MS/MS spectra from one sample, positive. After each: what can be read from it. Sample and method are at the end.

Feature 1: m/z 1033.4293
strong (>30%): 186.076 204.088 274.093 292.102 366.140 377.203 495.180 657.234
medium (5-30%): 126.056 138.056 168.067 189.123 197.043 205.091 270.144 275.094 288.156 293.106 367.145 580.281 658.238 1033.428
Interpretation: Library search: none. No confident formula. Low-mass fragments fit 138.056 C7H8NO2+, 126.056 C6H8NO2+. RT = 0.7 min

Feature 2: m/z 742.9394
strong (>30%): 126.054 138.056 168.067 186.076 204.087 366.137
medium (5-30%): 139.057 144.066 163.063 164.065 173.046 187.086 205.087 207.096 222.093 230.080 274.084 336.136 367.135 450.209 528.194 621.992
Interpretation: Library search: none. No confident formula. Low-mass fragments fit 144.066 C6H10NO3+, 138.056 C7H8NO2+. RT = 0.2 min

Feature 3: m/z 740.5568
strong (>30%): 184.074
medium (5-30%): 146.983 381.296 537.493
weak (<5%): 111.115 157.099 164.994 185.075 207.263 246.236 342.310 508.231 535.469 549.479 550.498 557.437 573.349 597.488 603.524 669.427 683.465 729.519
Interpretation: Probably PC O-34:4, C42H78NO7P, as [M+H]+. RT = 6.3 min.
Peaks: 184.074 = C5H15NO4P+; 550.498 = C31H69NO4P+ (C11H10O3 lost)

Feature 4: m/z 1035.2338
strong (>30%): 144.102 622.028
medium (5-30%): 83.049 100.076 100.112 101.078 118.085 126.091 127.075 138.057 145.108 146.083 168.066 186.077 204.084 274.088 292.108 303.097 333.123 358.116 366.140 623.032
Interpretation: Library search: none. No confident formula. Low-mass fragments fit 168.066 C8H10NO3+, 118.085 C5H12NO2+, 100.112 C6H14N+. RT = 1.8 min

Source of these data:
Organism: Mus musculus
Acquired on: impact
Run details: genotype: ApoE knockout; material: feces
Dataset: ApoE-Knockout Mice Hypoxia Antibiotics
